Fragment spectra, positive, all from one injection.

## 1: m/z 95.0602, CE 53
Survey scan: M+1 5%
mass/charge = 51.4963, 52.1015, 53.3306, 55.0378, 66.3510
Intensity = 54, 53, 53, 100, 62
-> Ion formula C5H7N2+; adduct and structure open. This scan alone may not settle the call. Much of the strong signal is not assigned to this ion. Elutes at 0.2 min.

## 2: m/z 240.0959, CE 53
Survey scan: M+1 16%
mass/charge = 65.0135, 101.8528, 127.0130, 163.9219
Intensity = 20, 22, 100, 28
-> Ion formula C13H17ClNO+; adduct and structure open. The selected precursor is its M+2 isotope peak. Elutes at 0.2 min.

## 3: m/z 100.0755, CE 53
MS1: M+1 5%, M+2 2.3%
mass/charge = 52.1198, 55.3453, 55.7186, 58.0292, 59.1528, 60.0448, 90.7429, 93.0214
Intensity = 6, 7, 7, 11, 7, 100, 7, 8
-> Ion formula C5H10NO+; adduct and structure open. (p = 0.99). Elutes at 0.2 min.
Peak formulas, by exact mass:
  58.0292: C2H4NO+ loss of C3H6
  60.0448: C2H6NO+ loss of C3H4
Chance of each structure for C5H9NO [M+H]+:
  alpha-Valerolactam, CCCC1NC1=O: 0.12
  3-propan-2-ylaziridin-2-one, CC(C)C1NC1=O: 0.04
  other: 0.84

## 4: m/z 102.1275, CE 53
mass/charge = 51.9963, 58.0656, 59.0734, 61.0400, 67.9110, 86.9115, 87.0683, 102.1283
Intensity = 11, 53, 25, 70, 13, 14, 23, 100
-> C6H16N+; most likely C6H15N as [M+H]+. No structure assigned. The spectrum may be mixed. Elutes at 0.2 min.

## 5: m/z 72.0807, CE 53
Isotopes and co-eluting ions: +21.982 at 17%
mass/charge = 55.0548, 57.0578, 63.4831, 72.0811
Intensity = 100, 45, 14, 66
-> C4H10N+; most likely C4H9N as [M+H]+. No structure assigned. (p = 0.92). Elutes at 0.2 min.
Peak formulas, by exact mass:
  55.0548: C4H7+ loss of NH3
  72.0811: C4H10N+ (precursor)
Chance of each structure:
  Pyrrolidine, C1CCNC1 as [M+H]+: 0.25
  1-amino-2-methylpropan-2-ol, CC(C)(O)CN as [M+H-H2O]+: 0.05
  other: 0.70

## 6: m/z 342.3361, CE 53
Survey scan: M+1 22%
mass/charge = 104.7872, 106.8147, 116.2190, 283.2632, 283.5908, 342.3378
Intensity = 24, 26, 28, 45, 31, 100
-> Ion formula C21H44NO2+; adduct and structure open. This scan alone may not settle the call. Elutes at 0.2 min.

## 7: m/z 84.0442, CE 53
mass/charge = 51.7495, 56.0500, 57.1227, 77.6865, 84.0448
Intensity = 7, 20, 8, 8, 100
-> Ion formula C4H6NO+; adduct and structure open. This scan alone may not settle the call. The spectrum may be mixed. Elutes at 0.2 min.

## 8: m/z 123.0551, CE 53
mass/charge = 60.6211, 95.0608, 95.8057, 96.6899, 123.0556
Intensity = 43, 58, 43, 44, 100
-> Ion formula C6H7N2O+; adduct and structure open. This scan alone may not settle the call. The spectrum may be mixed. Elutes at 0.2 min.

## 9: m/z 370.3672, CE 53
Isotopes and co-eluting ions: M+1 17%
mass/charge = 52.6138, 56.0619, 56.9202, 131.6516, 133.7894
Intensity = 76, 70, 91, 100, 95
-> Ion formula probably C23H48NO2+. This scan alone may not settle the call. Much of the strong signal is not assigned to this ion. Elutes at 0.2 min.

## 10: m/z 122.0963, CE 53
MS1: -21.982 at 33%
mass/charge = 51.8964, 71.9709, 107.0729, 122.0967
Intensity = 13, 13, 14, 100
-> C8H12N+; most likely C8H11N as [M+H]+. No structure assigned. Elutes at 0.2 min.

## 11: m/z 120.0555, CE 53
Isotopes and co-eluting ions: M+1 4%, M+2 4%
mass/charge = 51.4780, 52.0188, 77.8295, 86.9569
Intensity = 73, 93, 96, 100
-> Ion formula C6H6N3+; adduct and structure open. This scan alone may not settle the call. Much of the strong signal is not assigned to this ion. Elutes at 0.3 min.

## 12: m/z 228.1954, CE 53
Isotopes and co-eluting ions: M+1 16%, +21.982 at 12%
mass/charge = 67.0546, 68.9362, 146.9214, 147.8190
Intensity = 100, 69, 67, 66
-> Ion formula C13H26NO2+; adduct and structure open. Much of the strong signal is not assigned to this ion. Elutes at 0.3 min.

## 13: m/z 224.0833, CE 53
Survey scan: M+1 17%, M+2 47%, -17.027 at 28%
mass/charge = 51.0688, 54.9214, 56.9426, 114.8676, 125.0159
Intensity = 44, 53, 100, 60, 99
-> Ion formula probably C12H15ClNO+. This scan alone may not settle the call. Much of the strong signal is not assigned to this ion. Elutes at 0.3 min.

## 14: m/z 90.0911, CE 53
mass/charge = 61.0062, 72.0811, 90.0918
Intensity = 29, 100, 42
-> [M+H]+ of C4H11NO, probably Dimethylethanolamine, CN(C)CCO. Class: Organonitrogen compounds. This scan alone may not settle the call. (p = 0.72) The spectrum may be mixed. Elutes at 0.3 min.
Peak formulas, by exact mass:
  72.0811: C4H10N+ loss of H2O
  90.0918: C4H12NO+ (precursor)
Chance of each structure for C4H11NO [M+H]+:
  Dimethylethanolamine, CN(C)CCO: 0.72
  other: 0.28

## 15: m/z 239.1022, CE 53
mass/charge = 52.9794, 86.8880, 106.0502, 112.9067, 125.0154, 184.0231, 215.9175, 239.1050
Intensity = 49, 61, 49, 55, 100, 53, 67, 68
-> Ion formula probably C11H15N2O4+. This scan alone may not settle the call. Much of the strong signal is not assigned to this ion. Elutes at 0.3 min.

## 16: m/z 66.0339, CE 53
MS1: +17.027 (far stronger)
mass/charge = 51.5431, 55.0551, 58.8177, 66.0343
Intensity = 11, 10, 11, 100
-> Ion formula probably C4H4N+. Another ion of the same compound would help confirm this. Elutes at 0.3 min.

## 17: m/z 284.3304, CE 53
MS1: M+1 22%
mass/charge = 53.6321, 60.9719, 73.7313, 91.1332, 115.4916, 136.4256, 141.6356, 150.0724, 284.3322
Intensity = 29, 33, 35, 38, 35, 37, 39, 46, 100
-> Ion formula probably C19H42N+. This scan alone may not settle the call. Much of the strong signal is not assigned to this ion. Elutes at 0.3 min.

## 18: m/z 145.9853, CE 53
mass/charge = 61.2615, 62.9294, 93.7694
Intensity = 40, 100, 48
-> Reads as inorganic or metal-containing ion. This scan alone may not settle the call. (p = 0.78). Elutes at 0.3 min.

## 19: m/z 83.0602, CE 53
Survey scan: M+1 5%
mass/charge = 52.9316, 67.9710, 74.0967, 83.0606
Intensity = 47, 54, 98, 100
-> Ion formula probably C4H7N2+. Much of the strong signal is not assigned to this ion. Elutes at 0.4 min.

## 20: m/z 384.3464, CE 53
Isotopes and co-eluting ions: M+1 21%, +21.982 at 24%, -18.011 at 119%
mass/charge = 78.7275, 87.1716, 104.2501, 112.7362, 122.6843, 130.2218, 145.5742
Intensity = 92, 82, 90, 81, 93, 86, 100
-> Ion formula probably C23H46NO3+. Another ion of the same compound would help confirm this. Much of the strong signal is not assigned to this ion. Elutes at 0.4 min.

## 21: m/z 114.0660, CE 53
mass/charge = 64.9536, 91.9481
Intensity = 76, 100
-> Ion formula probably C4H8N3O+. This scan alone may not settle the call. Much of the strong signal is not assigned to this ion. The spectrum may be mixed. Elutes at 0.4 min.

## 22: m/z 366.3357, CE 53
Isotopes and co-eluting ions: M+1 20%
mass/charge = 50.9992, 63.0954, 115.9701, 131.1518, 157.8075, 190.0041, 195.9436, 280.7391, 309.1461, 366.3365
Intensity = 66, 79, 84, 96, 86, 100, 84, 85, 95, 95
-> Ion formula C23H44NO2+; adduct and structure open. This scan alone may not settle the call. Much of the strong signal is not assigned to this ion. Elutes at 0.4 min.

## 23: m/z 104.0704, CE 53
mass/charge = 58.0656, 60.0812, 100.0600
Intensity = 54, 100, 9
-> C4H10NO2+; most likely C4H9NO2 as [M+H]+. No structure assigned. (p = 0.89) The spectrum may be mixed. Elutes at 0.4 min.
Peak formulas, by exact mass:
  58.0656: C3H8N+ loss of CH2O2
  60.0812: C3H10N+ loss of CO2
Chance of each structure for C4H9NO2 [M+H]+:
  N-Ethylglycine, CCNCC(=O)O: 0.26
  Dimethylglycine, CN(C)CC(=O)O: 0.07
  1-hydroxy-1-(methylamino)propan-2-one, CNC(O)C(C)=O: 0.05
  propylcarbamic acid, CCCNC(=O)O: 0.03
  other: 0.59

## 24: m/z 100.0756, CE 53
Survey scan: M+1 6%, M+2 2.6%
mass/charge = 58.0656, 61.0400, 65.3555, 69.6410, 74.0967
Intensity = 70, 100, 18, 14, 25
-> C5H10NO+; most likely C5H9NO as [M+H]+. No structure assigned. Much of the strong signal is not assigned to this ion. Elutes at 0.4 min.

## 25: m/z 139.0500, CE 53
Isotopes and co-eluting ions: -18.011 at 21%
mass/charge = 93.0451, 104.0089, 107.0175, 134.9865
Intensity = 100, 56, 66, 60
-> C6H7N2O2+; most likely C6H6N2O2 as [M+H]+. No structure assigned. Much of the strong signal is not assigned to this ion. Elutes at 0.4 min.

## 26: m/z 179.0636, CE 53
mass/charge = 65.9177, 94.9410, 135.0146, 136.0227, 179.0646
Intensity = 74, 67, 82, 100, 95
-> Ion formula probably C9H11N2S+. (p = 0.68). Elutes at 0.4 min.
Peak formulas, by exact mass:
  135.0146: C7H5NS+•
  136.0227: C7H6NS+ loss of C2H5N
  179.0646: C9H11N2S+ (precursor)
Chance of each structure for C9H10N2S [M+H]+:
  c1ccc2c(c1)SC21NCCN1: 0.12
  2-(4,5-dihydro-1H-imidazol-2-yl)benzenethiol, Sc1ccccc1C1=NCCN1: 0.05
  N,N-dimethyl-1,3-benzothiazol-2-amine, CN(C)c1nc2ccccc2s1: 0.04
  other: 0.79

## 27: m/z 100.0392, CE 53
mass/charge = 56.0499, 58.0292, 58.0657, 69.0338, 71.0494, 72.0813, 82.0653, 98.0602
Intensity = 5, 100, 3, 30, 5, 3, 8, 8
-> Ion formula probably C4H6NO2+. (p = 0.63) The spectrum may be mixed. Elutes at 0.4 min.
Peak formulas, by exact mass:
  56.0499: C3H6N+ loss of CO2
  58.0292: C2H4NO+ loss of C2H2O

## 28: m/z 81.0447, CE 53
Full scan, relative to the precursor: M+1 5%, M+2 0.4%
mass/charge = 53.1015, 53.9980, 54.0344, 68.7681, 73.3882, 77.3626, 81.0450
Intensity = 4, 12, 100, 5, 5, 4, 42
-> C4H5N2+; most likely C4H4N2 as [M+H]+. No structure assigned. (p = 0.88). Elutes at 0.4 min.
Peak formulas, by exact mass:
  54.0344: C3H4N+ loss of HCN
  81.0450: C4H5N2+ (precursor)
Chance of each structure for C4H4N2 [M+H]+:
  Pyrimidine, c1cncnc1: 0.29
  Pyridazine, c1ccnnc1: 0.07
  Pyrazine, c1cnccn1: 0.07
  other: 0.57

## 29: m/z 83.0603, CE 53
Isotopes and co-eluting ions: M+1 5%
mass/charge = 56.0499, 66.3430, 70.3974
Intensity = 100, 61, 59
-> Ion formula C4H7N2+; adduct and structure open. This scan alone may not settle the call. Elutes at 0.4 min.

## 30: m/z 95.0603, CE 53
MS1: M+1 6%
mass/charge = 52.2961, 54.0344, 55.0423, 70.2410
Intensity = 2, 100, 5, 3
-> Ion formula C5H7N2+; adduct and structure open. (p = 1.00). Elutes at 0.4 min.
Peak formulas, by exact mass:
  54.0344: C3H4N+ loss of C2H3N

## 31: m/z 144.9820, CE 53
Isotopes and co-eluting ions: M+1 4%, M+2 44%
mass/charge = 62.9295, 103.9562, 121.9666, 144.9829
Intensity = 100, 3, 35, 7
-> Reads as inorganic or metal-containing ion. (p = 0.80). Elutes at 0.4 min.

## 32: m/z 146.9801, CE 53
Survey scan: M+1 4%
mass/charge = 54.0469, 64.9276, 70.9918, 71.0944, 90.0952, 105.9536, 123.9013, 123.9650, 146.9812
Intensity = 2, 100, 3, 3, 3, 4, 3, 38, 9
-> Reads as inorganic or metal-containing ion. (p = 0.80). Elutes at 0.4 min.

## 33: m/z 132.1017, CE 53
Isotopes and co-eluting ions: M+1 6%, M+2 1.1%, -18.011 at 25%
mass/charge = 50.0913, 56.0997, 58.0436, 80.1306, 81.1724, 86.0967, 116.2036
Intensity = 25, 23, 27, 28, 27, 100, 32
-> Ion formula C6H14NO2+; adduct and structure open. This scan alone may not settle the call. Much of the strong signal is not assigned to this ion. Elutes at 0.4 min.

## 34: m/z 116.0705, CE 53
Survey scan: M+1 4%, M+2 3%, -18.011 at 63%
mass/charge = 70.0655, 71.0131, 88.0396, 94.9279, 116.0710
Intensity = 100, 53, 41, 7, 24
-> C5H10NO2+; most likely C5H9NO2 as [M+H]+. No structure assigned. Class: Carboxylic acids and derivatives. (p = 0.88). Elutes at 0.5 min.
Peak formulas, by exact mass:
  70.0655: C4H8N+ loss of CH2O2
  71.0131: C3H3O2+ loss of C2H7N
  88.0396: C3H6NO2+ loss of C2H4
  116.0710: C5H10NO2+ (precursor)
Chance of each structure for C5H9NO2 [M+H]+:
  Proline, O=C(O)C1CCCN1: 0.41
  other: 0.59

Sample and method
Source: Rattus norvegicus
Instrument: Thermo Q Exactive Orbitrap
Material: serum
Treatment: vehicle (saline)
Health: control (group housed)
Time: 3 weeks treatment
This injection: chromatography: HILIC; SeQuant ZIC-HILIC (150 x 2.1mm,5um); group: Control
Study: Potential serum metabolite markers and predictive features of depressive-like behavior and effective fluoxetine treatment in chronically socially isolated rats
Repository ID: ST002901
